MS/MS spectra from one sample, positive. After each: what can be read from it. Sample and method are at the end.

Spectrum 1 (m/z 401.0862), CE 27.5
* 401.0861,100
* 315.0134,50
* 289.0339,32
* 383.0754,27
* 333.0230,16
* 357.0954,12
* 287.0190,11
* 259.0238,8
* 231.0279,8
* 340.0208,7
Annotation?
Losses from the precursor: H2O to 383.0754, C5H8 to 333.0230. Ion C20H17O9+, likely [M+H]+ of C20H16O9; structure open. Confidence 0.79.

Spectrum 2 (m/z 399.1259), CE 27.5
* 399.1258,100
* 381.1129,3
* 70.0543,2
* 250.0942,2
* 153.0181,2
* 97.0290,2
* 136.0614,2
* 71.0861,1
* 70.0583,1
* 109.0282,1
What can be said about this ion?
By mass alone: 136.0614 C5H6N5+, 109.0282 C6H5O2+, 97.0290 C5H5O2+. Often a marker: 136.0614 (protonated adenine); isomers are possible.

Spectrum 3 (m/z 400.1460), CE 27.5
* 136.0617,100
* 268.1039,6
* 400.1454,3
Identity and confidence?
[M+H]+ of C15H21N5O8; a weak lead is Nc1ncnc2c1ncn2C1OC(COC2OC(CO)C(O)C2O)C(O)C1O or something close to it. Confidence 0.51.
Possible structures for C15H21N5O8 [M+H]+ (probability): Nc1ncnc2c1ncn2C1OC(COC2OC(CO)C(O)C2O)C(O)C1O: 0.34 | Nc1ncnc2c1ncn2C1OC(CO)C(OC2OC(CO)C(O)C2O)C1O: 0.18 | Nc1ncnc2c1ncn2C1OC(CO)C(O)C1OC1OC(CO)C(O)C1O: 0.11 | Nc1ncnc2c1ncn2C1OC(COC2OCC(O)C(O)C2O)C(O)C1O: 0.04 | OCC1OC(Nc2ncnc3c2ncn3C2OC(CO)C(O)C2O)C(O)C1O: 0.04 | not listed: 0.29

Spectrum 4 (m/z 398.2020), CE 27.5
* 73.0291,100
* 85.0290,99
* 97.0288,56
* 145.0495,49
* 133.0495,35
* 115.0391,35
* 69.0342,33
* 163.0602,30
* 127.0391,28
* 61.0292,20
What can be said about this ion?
[M+NH4]+ of C16H28O10; a weak lead is C=C(C)CCOC1OC(COC2OCC(O)C(O)C2O)C(O)C(O)C1O or something close to it. Confidence 0.52.

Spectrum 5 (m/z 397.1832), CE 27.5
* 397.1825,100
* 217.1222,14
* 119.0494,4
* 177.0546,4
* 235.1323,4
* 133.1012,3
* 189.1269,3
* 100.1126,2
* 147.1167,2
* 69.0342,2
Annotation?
By mass alone: 147.1167 C11H15+, 133.1012 C10H13+, 100.1126 C6H14N+.

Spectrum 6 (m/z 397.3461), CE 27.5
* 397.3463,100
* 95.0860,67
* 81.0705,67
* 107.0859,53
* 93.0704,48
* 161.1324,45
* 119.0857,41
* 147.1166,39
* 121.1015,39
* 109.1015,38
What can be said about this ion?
Ion C28H45O+, likely [M+H]+ of C28H44O; structure open. Class: Prenol lipids. Confidence 0.84.

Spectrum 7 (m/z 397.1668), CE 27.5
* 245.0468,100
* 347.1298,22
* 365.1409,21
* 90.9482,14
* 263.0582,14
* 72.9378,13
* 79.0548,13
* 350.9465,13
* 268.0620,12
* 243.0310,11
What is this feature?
Reads as iron adduct ion (FeC17H31N3O4+). Confidence 0.52.

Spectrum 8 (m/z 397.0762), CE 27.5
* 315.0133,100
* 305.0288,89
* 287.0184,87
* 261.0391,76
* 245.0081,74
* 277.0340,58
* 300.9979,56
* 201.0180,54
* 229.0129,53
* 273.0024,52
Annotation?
[M+H]+ of C17H16O11; a weak lead is COC(=O)C=C(C(=O)OC)C1c2c(cc(O)c(O)c2O)C(=O)OC1C(=O)OC or something close to it. Confidence 0.51.
Possible structures for C17H16O11 [M+H]+ (probability): COC(=O)C=C(C(=O)OC)C1c2c(cc(O)c(O)c2O)C(=O)OC1C(=O)OC: 0.39 | COC(=O)C=C(C(=O)OC)C1c2c(O)c(O)cc(O)c2C(=O)OC1C(=O)OC: 0.20 | COC(=O)C1=CC(=O)OC(C(=O)OC)C1c1c(C(=O)OC)cc(O)c(O)c1O: 0.05 | not listed: 0.36

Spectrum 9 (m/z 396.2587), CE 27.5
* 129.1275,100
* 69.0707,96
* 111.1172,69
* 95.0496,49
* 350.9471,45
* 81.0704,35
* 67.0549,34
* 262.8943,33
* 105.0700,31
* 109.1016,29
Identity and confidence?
By mass alone: 129.1275 C8H17O+, 111.1172 C8H15+, 95.0496 C6H7O+.

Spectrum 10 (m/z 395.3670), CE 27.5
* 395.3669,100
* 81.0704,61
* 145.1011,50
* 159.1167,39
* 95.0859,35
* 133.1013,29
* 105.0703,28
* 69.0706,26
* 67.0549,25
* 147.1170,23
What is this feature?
Ion C29H47+, likely [M+H-2H2O]+ of C29H50O2; structure open. Class: Steroids and steroid derivatives. Confidence 0.86.

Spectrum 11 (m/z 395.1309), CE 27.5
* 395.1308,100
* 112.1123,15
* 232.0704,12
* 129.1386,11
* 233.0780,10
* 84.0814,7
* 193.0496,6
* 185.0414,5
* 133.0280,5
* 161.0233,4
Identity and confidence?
Losses from the precursor: C6H10O5 to 233.0780. By mass alone: 129.1386 C7H17N2+, 112.1123 C7H14N+. Tentative formulas, best first: C15H19N6O7+ (score 0.23, explains 83%).

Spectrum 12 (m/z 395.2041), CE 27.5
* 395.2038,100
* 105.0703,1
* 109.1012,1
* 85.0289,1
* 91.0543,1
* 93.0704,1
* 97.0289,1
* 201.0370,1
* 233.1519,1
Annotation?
Losses from the precursor: C6H10O5 to 233.1519. [M+Na]+ of C19H32O7; a weak lead is CC1=CC(=O)CC(C)(C)C1CCC(C)OC1OC(CO)C(O)C(O)C1O or something close to it. Confidence 0.66.
Possible structures for C19H32O7 [M+Na]+ (probability): CC1=CC(=O)CC(C)(C)C1CCC(C)OC1OC(CO)C(O)C(O)C1O: 0.66 | not listed: 0.34

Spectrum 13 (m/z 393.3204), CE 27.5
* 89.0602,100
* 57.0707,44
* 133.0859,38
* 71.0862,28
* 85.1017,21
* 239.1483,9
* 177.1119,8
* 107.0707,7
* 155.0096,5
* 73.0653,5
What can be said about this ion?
[M+H]+ of C21H44O6; probably 2-[2-[2-[2-(2-undecoxyethoxy)ethoxy]ethoxy]ethoxy]ethanol, CCCCCCCCCCCOCCOCCOCCOCCOCCO or a near isomer. Confidence 0.70.
Possible structures for C21H44O6 [M+H]+ (probability): 2-[2-[2-[2-(2-undecoxyethoxy)ethoxy]ethoxy]ethoxy]ethanol, CCCCCCCCCCCOCCOCCOCCOCCOCCO: 0.70 | not listed: 0.30

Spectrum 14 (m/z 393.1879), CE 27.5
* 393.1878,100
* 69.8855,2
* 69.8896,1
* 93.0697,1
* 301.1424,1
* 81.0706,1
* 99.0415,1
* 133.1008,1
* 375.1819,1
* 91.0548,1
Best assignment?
Best ion formula, uncertain: C19H30NaO7+.

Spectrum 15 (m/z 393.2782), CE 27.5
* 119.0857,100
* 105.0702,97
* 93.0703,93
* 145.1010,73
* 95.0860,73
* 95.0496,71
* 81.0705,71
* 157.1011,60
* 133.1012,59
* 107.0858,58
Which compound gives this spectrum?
Ion C27H37O2+, likely [M+H]+ of C27H36O2; structure open. Confidence 0.74.
Possible structures for C27H36O2 [M+H]+ (probability): 3-hydroxy-10'-apo-alpha-carotenal, CC(C=CC=O)=CC=CC=C(C)C=CC=C(C)C=CC1C(C)=CC(O)CC1(C)C: 0.37 | not listed: 0.63

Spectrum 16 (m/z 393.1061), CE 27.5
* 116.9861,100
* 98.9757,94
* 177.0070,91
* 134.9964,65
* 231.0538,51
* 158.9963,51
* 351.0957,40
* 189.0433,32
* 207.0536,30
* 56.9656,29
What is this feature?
Losses from the precursor: C2H2O to 351.0957, C6H10O5 to 231.0538.

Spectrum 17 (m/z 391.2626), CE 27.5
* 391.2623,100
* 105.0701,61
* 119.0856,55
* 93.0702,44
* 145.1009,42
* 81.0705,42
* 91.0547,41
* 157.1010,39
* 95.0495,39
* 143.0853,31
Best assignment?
By mass alone: 119.0856 C9H11+, 105.0701 C8H9+, 93.0702 C7H9+. Tentative formulas, best first: C27H35O2+ (score 0.83, explains 85%); C19H39N2O4S+ (score 0.17, explains 90%).

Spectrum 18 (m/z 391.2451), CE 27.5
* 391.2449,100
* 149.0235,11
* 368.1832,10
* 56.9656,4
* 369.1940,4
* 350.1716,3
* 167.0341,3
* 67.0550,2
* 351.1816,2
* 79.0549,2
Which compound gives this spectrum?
Ion C21H36NaO5+, likely [M+Na]+ of C21H36O5; structure open. Confidence 0.73.

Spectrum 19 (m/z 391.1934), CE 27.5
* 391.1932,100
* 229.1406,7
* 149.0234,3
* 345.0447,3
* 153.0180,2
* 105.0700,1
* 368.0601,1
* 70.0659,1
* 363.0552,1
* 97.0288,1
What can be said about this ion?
Losses from the precursor: C6H10O5 to 229.1406. By mass alone: 105.0700 C8H9+, 97.0288 C5H5O2+.

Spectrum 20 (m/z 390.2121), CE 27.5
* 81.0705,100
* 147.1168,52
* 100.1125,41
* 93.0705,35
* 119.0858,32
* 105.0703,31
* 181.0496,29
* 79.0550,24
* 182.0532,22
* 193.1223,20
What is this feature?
Best ion formula, uncertain: C18H32NO8+. Confidence 0.59.

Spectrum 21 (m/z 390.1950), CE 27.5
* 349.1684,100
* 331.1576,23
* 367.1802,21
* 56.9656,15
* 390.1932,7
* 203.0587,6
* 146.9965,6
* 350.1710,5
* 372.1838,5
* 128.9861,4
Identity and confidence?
Not annotated.

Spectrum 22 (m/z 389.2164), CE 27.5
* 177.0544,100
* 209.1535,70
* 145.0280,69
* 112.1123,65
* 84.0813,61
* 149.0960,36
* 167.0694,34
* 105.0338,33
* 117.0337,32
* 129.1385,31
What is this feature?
Losses from the precursor: C6H12O6 to 209.1535. By mass alone: 149.0960 C10H13O+, 112.1123 C7H14N+, 84.0813 C5H10N+. Often a marker: 84.0813 (lysine or pipecolate immonium); isomers are possible.

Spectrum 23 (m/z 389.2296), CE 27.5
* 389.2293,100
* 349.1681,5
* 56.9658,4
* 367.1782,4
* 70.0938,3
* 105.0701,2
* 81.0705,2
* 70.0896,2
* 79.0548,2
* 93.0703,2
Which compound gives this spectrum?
Best ion formula, uncertain: C21H34NaO5+.

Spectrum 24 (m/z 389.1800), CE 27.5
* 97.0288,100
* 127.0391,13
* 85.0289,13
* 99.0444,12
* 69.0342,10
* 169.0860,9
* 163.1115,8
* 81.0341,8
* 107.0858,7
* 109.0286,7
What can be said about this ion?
Ion C18H29O9+, likely [M+H]+ of C18H28O9; structure open. Confidence 0.76.

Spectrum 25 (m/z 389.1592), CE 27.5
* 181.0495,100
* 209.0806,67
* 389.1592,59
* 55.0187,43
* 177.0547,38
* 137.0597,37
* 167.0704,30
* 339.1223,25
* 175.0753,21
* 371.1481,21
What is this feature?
Losses from the precursor: H2O to 371.1481. Ion C21H25O7+, likely [M+H]+ of C21H24O7; structure open. Confidence 0.75.
Possible structures for C21H24O7 [M+H]+ (probability): Medioresil, COc1cc(C2OCC3C(c4cc(OC)c(O)c(OC)c4)OCC23)ccc1O: 0.12 | COc1cc(CC2COCC2C(=O)c2cc(OC)c(O)c(OC)c2)ccc1O (in silico): 0.11 | not listed: 0.77

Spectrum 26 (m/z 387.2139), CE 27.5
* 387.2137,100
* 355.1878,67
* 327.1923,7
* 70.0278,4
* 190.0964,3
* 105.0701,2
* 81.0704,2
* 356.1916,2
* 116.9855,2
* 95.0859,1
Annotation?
Losses from the precursor: CH4O to 355.1878. Ion C21H32NaO5+, likely [M+Na]+ of C21H32O5; structure open. Confidence 0.82.
Possible structures for C21H32O5 [M+Na]+ (probability): Hericenol D, COCc1c(CO)cc(OC)c(CC=C(C)CC=CC(C)(C)OC)c1O: 0.12 | COC(C)(C)C(O)CCC(C)C1CCC(C)c2c(O)cc(C(=O)O)cc21: 0.06 | COCc1c(CO)cc(OC)c(CC=C(C)CC(C=C(C)C)OC)c1O: 0.04 | not listed: 0.78

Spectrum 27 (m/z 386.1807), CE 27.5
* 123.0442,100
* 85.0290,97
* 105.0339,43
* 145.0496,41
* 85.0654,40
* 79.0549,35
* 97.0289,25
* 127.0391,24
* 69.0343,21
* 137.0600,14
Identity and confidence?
[M+NH4]+ of C18H24O8; a weak lead is CC(=CCOC(=O)c1ccccc1)COC1OC(CO)C(O)C(O)C1O or something close to it. Class: Fatty Acyls. Confidence 0.51.

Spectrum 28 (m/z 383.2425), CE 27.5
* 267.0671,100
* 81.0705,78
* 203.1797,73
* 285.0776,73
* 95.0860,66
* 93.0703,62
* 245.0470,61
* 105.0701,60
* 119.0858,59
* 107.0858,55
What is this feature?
Losses from the precursor: C6H12O6 to 203.1797. Best ion formula, uncertain: C21H35O6+. Confidence 0.80.

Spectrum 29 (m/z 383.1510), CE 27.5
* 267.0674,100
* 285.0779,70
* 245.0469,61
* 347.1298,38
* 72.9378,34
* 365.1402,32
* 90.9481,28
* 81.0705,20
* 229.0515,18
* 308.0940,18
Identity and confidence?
Reads as iron adduct ion (FeC18H31O5+). Confidence 0.76.

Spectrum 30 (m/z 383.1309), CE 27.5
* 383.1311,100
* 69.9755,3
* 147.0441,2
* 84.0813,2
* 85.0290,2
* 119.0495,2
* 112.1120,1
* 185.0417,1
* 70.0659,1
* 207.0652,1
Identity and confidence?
By mass alone: 112.1120 C7H14N+, 85.0290 C4H5O2+, 84.0813 C5H10N+. Often a marker: 84.0813 (lysine or pipecolate immonium); isomers are possible.
